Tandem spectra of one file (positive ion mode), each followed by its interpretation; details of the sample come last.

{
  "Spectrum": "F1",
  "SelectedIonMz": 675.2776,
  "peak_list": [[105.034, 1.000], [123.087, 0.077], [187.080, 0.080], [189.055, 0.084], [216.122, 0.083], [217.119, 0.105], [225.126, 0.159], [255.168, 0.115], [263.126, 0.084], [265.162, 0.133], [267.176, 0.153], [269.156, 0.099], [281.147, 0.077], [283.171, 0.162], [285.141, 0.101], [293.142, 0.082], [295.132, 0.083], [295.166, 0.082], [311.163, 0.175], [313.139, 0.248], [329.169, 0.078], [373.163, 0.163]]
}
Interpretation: Best ion formula, uncertain: C38H43O11+. This ion alone may not settle the call. Estimated probability 0.90. It comes off at 8.1 min.
Peaks:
373.163 C21H25O6+
313.139 C19H21O4+
311.163 C20H23O3+
295.166 C20H23O2+
295.132 C19H19O3+
283.171 C19H23O2+
267.176 C19H23O+
265.162 C12H25O6+
263.126 C15H19O4+
225.126 C16H17O+
217.119 C14H17O2+
189.055 C11H9O3+
105.034 C7H5O+

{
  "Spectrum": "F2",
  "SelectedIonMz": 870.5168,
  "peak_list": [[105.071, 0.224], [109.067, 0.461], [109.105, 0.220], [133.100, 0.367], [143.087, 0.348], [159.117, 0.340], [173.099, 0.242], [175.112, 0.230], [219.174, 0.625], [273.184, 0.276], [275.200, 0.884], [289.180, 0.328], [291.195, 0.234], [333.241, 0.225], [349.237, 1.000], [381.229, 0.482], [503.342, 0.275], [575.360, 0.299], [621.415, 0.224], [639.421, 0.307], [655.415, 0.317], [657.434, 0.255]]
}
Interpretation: No confident formula. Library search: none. It comes off at 7.6 min.

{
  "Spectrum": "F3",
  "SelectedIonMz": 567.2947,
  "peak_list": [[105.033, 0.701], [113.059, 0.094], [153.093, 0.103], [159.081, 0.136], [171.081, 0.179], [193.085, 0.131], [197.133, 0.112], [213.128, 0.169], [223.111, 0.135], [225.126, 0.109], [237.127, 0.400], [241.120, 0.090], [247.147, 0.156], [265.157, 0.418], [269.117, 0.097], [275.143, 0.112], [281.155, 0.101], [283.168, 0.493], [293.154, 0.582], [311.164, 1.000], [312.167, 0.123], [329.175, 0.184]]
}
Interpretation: C33H43O8+; most likely C33H42O8 as [M+H]+. No structure assigned. Estimated probability 0.80. It comes off at 7.6 min.
Peaks:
329.175 C20H25O4+
311.164 C20H23O3+
293.154 C20H21O2+
283.168 C19H23O2+
281.155 C19H21O2+
275.143 C20H19O+
269.117 C17H17O3+
265.157 C19H21O+
247.147 C19H19+
241.120 C16H17O2+
237.127 C17H17O+
225.126 C16H17O+
223.111 C16H15O+
213.128 C15H17O+
197.133 C15H17+
193.085 C11H13O3+
171.081 C12H11O+
159.081 C11H11O+
113.059 C6H9O2+
105.033 C7H5O+

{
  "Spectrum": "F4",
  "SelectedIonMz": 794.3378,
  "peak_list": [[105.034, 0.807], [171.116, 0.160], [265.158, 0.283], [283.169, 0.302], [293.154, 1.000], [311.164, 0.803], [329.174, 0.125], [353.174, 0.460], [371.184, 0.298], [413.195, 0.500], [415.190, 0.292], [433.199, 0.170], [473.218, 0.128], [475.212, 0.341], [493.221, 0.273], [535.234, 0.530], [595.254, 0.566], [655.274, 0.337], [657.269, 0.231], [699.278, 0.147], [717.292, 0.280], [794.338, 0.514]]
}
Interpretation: [M+NH4]+ of C42H48O14; a weak lead is Trigoheterin B, C=C(C)C1(OC(C)=O)C(OC(=O)c2ccccc2)C(C)C2(O)C(C(OC(C)=O)C3(C)OC4(C(OC(=O)c5ccccc5)C(C)CC24)C3OC(C)=O)C1OC(C)=O or something close to it. Estimated probability 0.51. It comes off at 7.7 min.
Peaks:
794.338 C42H52NO14+ precursor
717.292 C40H45O12+ (loss of C2H7NO2)
699.278 C40H43O11+ (loss of C2H9NO3)
657.269 C38H41O10+
655.274 C35H43O12+
595.254 C33H39O10+
415.190 C27H27O4+
413.195 C24H29O6+
371.184 C22H27O5+
353.174 C22H25O4+
329.174 C20H25O4+
311.164 C20H23O3+
293.154 C20H21O2+
283.169 C19H23O2+
265.158 C19H21O+
171.116 C13H15+
105.034 C7H5O+

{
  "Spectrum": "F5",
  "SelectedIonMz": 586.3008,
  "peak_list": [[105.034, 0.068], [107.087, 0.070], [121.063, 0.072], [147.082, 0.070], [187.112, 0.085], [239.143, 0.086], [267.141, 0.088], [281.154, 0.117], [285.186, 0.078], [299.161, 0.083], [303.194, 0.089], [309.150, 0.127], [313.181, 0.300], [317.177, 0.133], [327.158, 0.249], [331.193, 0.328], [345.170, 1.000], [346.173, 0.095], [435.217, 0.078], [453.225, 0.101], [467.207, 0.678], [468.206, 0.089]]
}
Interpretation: Small ions: 107.087 C8H11+. Tentative formulas, best first: C32H44NO9+, score 0.19. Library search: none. It comes off at 8.0 min.

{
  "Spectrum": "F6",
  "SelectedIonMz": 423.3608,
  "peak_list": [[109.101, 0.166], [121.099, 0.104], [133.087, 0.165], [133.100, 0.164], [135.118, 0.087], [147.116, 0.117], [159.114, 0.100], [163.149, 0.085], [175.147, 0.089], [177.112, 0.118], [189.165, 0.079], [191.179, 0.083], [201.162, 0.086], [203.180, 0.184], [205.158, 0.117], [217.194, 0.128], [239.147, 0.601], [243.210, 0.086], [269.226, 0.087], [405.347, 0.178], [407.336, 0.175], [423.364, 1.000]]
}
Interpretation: Ion formula C30H47O+; adduct and structure open. Estimated probability 0.93. It comes off at 8.2 min.
Peaks:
423.364 C30H47O+ precursor
405.347 C30H45+ (loss of H2O)
269.226 C20H29+
243.210 C18H27+
217.194 C16H25+
205.158 C14H21O+
203.180 C15H23+
201.162 C15H21+
191.179 C14H23+
189.165 C14H21+
175.147 C13H19+
163.149 C12H19+
147.116 C11H15+
135.118 C10H15+
109.101 C8H13+

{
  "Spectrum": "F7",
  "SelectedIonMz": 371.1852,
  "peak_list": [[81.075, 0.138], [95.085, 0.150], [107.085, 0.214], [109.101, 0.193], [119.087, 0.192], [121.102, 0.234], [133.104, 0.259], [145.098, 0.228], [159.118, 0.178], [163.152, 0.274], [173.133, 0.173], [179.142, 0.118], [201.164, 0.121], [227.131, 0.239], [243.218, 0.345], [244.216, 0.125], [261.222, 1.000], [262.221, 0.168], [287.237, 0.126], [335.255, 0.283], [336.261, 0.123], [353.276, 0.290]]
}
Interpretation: No confident formula. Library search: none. It comes off at 7.7 min.

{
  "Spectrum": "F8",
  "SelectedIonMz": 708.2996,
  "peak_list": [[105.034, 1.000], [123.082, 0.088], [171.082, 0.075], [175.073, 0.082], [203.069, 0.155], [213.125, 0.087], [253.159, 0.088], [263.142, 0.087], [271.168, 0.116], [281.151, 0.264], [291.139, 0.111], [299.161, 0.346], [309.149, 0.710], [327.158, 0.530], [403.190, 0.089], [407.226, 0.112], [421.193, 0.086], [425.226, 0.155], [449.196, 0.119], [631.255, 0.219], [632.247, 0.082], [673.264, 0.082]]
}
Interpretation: C38H46NO12+; most likely C38H42O12 as [M+NH4]+. No structure assigned. Estimated probability 0.78. It comes off at 8.3 min.
Peaks:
673.264 C38H41O11+ (loss of H2O + NH3)
632.247 C35H38NO10+ (loss of C3H8O2)
631.255 C36H39O10+ (loss of C2H7NO2)
403.190 C26H27O4+
327.158 C20H23O4+
309.149 C20H21O3+
299.161 C19H23O3+
291.139 C20H19O2+
281.151 C19H21O2+
271.168 C18H23O2+
263.142 C19H19O+
253.159 C18H21O+
213.125 C15H17O+
203.069 C12H11O3+
175.073 C11H11O2+
171.082 C12H11O+
105.034 C7H5O+
Chance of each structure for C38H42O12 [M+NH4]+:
CC(=O)OC1CC2(O)C(OC(=O)c3ccccc3)C3C4(OC(C)=O)COC4CC(O)C3(C)C(=O)C(OC(=O)c3ccccc3)C(=C1C)C2(C)C 0.19
C=C1C(OC(=O)c2ccccc2)C(OC(C)=O)C(=O)C(C)(C)C=CC(C)C(=O)C2(O)CC(C)(O)C(OC(=O)c3ccccc3)C2C1OC(C)=O 0.03
not listed 0.78

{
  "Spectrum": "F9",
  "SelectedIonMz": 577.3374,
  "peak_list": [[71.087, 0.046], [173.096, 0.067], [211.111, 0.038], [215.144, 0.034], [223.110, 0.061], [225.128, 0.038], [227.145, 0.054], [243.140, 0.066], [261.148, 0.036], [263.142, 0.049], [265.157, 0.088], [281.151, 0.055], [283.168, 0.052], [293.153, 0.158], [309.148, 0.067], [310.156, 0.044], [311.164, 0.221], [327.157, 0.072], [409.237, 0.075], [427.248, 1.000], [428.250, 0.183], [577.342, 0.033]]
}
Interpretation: Tentative formulas, best first: C32H49O9+, score 0.28. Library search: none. It comes off at 7.8 min.

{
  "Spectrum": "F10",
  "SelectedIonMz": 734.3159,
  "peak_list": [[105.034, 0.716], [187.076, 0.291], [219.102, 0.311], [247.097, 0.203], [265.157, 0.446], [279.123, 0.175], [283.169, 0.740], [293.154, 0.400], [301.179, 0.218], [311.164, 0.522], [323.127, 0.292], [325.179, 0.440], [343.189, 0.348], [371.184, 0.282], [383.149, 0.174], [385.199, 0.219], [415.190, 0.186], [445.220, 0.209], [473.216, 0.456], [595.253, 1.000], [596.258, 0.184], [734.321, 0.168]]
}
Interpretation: [M+NH4]+ of C40H44O12; a weak lead is C=C1C(OC(=O)c2ccccc2)C(OC(C)=O)C(=O)C(C)(C)C=CC(C)C(=O)C2(OC(C)=O)CC(C)C(OC(=O)c3ccccc3)C2C1OC(C)=O or something close to it. Estimated probability 0.50. It comes off at 7.8 min.
Peaks:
734.321 C40H48NO12+ precursor
595.253 C33H39O10+
473.216 C26H33O8+
415.190 C27H27O4+
383.149 C22H23O6+
371.184 C22H27O5+
343.189 C21H27O4+
325.179 C21H25O3+
323.127 C20H19O4+
311.164 C20H23O3+
301.179 C19H25O3+
293.154 C20H21O2+
283.169 C19H23O2+
279.123 C15H19O5+
265.157 C19H21O+
247.097 C14H15O4+
219.102 C13H15O3+
187.076 C12H11O2+
105.034 C7H5O+

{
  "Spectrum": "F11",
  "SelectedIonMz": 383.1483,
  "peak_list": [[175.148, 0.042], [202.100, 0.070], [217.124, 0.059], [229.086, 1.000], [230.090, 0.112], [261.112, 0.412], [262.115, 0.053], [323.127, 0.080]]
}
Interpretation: C22H23O6+; most likely C22H22O6 as [M+H]+. No structure assigned. Estimated probability 0.76. It comes off at 7.9 min.
Peaks:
323.127 C20H19O4+ (loss of C2H4O2)
261.112 C15H17O4+
229.086 C14H13O3+
217.124 C14H17O2+

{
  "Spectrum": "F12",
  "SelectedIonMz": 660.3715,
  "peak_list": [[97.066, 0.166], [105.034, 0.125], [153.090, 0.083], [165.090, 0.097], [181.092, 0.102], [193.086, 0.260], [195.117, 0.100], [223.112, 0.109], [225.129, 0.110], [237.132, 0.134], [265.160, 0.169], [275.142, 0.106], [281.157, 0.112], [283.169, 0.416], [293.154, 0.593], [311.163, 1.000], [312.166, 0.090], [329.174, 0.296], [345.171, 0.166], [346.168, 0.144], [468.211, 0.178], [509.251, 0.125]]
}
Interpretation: Best ion formula, uncertain: C36H54NO10+. Estimated probability 0.82. It comes off at 7.8 min.
Peaks:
345.171 C20H25O5+
329.174 C20H25O4+
311.163 C20H23O3+
293.154 C20H21O2+
283.169 C19H23O2+
281.157 C12H25O7+
275.142 C20H19O+
265.160 C19H21O+
237.132 C10H21O6+
225.129 C16H17O+
223.112 C16H15O+
195.117 C15H15+
193.086 C11H13O3+
165.090 C10H13O2+
153.090 C9H13O2+
105.034 C7H5O+
97.066 C6H9O+

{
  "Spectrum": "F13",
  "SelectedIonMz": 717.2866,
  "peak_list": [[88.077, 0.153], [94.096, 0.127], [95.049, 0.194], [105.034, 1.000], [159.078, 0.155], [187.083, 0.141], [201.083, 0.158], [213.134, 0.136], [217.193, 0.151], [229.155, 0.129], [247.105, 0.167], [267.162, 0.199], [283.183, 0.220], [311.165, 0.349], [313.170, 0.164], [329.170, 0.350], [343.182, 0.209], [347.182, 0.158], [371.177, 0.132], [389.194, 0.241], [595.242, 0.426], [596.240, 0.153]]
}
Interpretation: Best ion formula, uncertain: C40H45O12+. This ion alone may not settle the call. Estimated probability 0.55. It comes off at 8.5 min.
Peaks:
389.194 C22H29O6+
371.177 C29H23+
311.165 C20H23O3+
267.162 C15H23O4+
217.193 C16H25+
105.034 C7H5O+
95.049 C6H7O+

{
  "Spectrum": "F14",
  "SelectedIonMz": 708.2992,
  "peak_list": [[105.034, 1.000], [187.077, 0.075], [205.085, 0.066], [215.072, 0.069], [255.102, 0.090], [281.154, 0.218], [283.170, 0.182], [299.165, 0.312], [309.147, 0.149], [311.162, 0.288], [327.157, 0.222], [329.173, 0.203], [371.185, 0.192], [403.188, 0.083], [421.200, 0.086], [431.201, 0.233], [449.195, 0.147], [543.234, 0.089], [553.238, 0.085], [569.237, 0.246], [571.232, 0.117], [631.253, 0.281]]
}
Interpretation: Ion formula C38H46NO12+; adduct and structure open. This scan alone may not settle the call. Estimated probability 0.94. It comes off at 7.7 min.
Peaks:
631.253 C36H39O10+ (loss of C2H7NO2)
571.232 C34H35O8+
569.237 C31H37O10+
553.238 C31H37O9+
543.234 C33H35O7+
449.195 C27H29O6+
421.200 C26H29O5+
403.188 C26H27O4+
371.185 C22H27O5+
329.173 C20H25O4+
327.157 C20H23O4+
311.162 C20H23O3+
309.147 C20H21O3+
299.165 C19H23O3+
283.170 C19H23O2+
281.154 C19H21O2+
255.102 C16H15O3+
205.085 C12H13O3+
187.077 C12H11O2+
105.034 C7H5O+

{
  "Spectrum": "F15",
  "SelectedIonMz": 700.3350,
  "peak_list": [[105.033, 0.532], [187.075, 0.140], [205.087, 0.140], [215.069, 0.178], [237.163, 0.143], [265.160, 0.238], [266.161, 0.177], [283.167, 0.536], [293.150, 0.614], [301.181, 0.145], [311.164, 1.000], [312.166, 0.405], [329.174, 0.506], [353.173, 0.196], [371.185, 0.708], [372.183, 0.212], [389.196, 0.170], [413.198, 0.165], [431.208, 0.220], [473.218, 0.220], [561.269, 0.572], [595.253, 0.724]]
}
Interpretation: Best ion formula, uncertain: C37H50NO12+. This scan alone may not settle the call. Estimated probability 0.73. It comes off at 8.2 min.
Peaks:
595.253 C33H39O10+
561.269 C30H41O10+
473.218 C26H33O8+
389.196 C22H29O6+
371.185 C22H27O5+
353.173 C22H25O4+
329.174 C20H25O4+
311.164 C20H23O3+
301.181 C19H25O3+
293.150 C20H21O2+
283.167 C19H23O2+
266.161 C11H24NO6+
265.160 C19H21O+
237.163 C18H21+
215.069 C13H11O3+
205.087 C12H13O3+
187.075 C12H11O2+
105.033 C7H5O+

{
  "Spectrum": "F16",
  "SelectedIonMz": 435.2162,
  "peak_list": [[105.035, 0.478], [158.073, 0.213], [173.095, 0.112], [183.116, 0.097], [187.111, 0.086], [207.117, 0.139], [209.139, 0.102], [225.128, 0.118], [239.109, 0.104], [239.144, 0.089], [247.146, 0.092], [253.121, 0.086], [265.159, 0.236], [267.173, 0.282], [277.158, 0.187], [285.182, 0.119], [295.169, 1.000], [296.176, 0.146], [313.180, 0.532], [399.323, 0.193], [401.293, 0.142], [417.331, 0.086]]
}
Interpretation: Best ion formula, uncertain: C27H31O5+. Estimated probability 0.78. It comes off at 8.2 min.
Peaks:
313.180 C20H25O3+
295.169 C20H23O2+
285.182 C19H25O2+
277.158 C20H21O+
267.173 C19H23O+
265.159 C19H21O+
253.121 C17H17O2+
247.146 C19H19+
239.144 C17H19O+
239.109 C16H15O2+
225.128 C16H17O+
209.139 C9H21O5+
207.117 C16H15+
187.111 C13H15O+
183.116 C14H15+
173.095 C12H13O+
105.035 C7H5O+

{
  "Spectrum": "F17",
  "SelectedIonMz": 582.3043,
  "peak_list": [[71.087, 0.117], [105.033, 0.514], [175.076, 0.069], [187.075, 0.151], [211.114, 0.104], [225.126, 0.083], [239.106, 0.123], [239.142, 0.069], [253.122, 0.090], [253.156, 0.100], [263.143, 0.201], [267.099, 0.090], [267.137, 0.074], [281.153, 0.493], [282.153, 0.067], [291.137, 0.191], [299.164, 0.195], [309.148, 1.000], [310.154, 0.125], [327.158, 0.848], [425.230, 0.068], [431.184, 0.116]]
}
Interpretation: C33H44NO8+; most likely C33H40O8 as [M+NH4]+. No structure assigned. This scan alone may not settle the call. Estimated probability 0.78. It comes off at 8.2 min.
Peaks:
425.230 C26H33O5+
327.158 C20H23O4+
309.148 C20H21O3+
299.164 C19H23O3+
291.137 C20H19O2+
282.153 C11H24NO7+
281.153 C19H21O2+
267.137 C18H19O2+
267.099 C17H15O3+
263.143 C19H19O+
253.156 C18H21O+
253.122 C17H17O2+
239.142 C17H19O+
239.106 C16H15O2+
225.126 C16H17O+
211.114 C15H15O+
187.075 C12H11O2+
175.076 C11H11O2+
105.033 C7H5O+
71.087 C5H11+

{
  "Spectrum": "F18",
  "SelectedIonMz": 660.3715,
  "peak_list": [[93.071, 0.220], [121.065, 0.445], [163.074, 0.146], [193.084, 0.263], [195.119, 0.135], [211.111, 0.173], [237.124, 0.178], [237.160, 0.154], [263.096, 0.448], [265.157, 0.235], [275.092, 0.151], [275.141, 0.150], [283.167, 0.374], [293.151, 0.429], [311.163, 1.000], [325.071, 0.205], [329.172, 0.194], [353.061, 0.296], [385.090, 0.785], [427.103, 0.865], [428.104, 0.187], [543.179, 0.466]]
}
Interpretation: Best ion formula, uncertain: C36H54NO10+. This scan alone may not settle the call. Estimated probability 0.79. It comes off at 8.4 min.
Peaks:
329.172 C20H25O4+
325.071 C18H13O6+
311.163 C20H23O3+
293.151 C20H21O2+
283.167 C19H23O2+
275.141 C20H19O+
275.092 C15H15O5+
265.157 C19H21O+
211.111 C15H15O+
195.119 C15H15+
193.084 C11H13O3+
163.074 C10H11O2+
121.065 C8H9O+
93.071 C7H9+

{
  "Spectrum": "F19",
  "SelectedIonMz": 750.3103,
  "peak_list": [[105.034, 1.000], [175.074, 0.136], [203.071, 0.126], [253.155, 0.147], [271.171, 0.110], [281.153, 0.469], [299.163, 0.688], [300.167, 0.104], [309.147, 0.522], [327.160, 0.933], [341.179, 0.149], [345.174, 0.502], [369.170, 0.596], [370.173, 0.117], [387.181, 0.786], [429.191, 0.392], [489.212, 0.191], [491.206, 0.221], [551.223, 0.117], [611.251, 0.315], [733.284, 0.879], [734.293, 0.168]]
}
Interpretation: C40H48NO13+; most likely C40H44O13 as [M+NH4]+. No structure assigned. Estimated probability 0.81. It comes off at 8.1 min.
Peaks:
733.284 C40H45O13+ (loss of NH3)
611.251 C33H39O11+
551.223 C31H35O9+
489.212 C26H33O9+
369.170 C22H25O5+
345.174 C13H29O10+
341.179 C14H29O9+
327.160 C20H23O4+
309.147 C20H21O3+
299.163 C19H23O3+
281.153 C19H21O2+
271.171 C18H23O2+
203.071 C12H11O3+
175.074 C11H11O2+
105.034 C7H5O+
Chance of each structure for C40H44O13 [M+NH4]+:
C=C1C(OC(=O)c2ccccc2)C(OC(C)=O)C(=O)C(C)(C)C=CC(C)C(=O)C2(OC(C)=O)CC(C)(O)C(OC(C)=O)C2C1OC(=O)c1ccccc1 0.07
CC(=O)OC1C(=O)C2(C)C(O)CC3OCC3(OC(C)=O)C2C(OC(=O)c2ccccc2)C2(O)CC(OC(=O)C3OC3c3ccccc3)C(C)=C1C2(C)C 0.05
not listed 0.88

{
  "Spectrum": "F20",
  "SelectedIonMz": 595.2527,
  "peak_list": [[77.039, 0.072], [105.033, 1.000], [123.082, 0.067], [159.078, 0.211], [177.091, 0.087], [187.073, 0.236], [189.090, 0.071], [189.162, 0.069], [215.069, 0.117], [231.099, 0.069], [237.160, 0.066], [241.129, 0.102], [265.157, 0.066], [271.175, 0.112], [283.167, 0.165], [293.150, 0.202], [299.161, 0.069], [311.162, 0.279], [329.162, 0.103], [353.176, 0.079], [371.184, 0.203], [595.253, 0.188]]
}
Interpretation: Best ion formula, uncertain: C33H39O10+. Estimated probability 0.57. It comes off at 8.5 min.
Peaks:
595.253 C33H39O10+ precursor
371.184 C22H27O5+
329.162 C16H25O7+
311.162 C20H23O3+
299.161 C19H23O3+
293.150 C20H21O2+
283.167 C19H23O2+
265.157 C19H21O+
241.129 C9H21O7+
231.099 C14H15O3+
215.069 C13H11O3+
189.162 C14H21+
189.090 C12H13O2+
187.073 C12H11O2+
177.091 C11H13O2+
159.078 C11H11O+
123.082 C8H11O+
105.033 C7H5O+
77.039 C6H5+

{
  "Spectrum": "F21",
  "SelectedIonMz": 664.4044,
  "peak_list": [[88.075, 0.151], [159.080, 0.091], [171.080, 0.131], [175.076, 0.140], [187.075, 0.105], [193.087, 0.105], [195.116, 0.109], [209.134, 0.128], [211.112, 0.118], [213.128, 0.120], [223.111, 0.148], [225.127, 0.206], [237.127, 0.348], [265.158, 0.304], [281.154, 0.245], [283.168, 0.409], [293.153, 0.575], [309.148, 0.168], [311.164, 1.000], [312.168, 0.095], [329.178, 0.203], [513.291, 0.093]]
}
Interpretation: Small ions: 88.075 C4H10NO+. Tentative formulas, best first: C36H58NO10+, score 0.14. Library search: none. It comes off at 7.9 min.

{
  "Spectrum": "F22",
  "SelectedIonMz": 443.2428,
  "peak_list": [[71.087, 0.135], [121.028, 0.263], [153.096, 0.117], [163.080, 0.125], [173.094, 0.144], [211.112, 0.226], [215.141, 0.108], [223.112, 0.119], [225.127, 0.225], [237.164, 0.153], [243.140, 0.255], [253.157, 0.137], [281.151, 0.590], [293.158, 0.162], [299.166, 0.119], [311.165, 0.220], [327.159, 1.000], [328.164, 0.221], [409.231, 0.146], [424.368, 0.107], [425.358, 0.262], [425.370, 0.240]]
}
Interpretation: Best ion formula, uncertain: C26H35O6+. Estimated probability 0.74. It comes off at 8.0 min.
Peaks:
327.159 C20H23O4+
311.165 C20H23O3+
299.166 C19H23O3+
281.151 C19H21O2+
253.157 C18H21O+
243.140 C16H19O2+
237.164 C18H21+
225.127 C16H17O+
223.112 C16H15O+
215.141 C15H19O+
211.112 C15H15O+
173.094 C12H13O+
121.028 C7H5O2+
71.087 C5H11+

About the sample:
Organism or sample type: Euphorbia cyparissias
MS platform: Maxis II q-TOF
Preparation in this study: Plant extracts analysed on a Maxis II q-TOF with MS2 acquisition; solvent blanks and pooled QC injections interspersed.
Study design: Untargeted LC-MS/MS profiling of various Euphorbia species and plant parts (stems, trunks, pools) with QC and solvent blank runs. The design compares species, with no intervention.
Dataset: Various plant parts
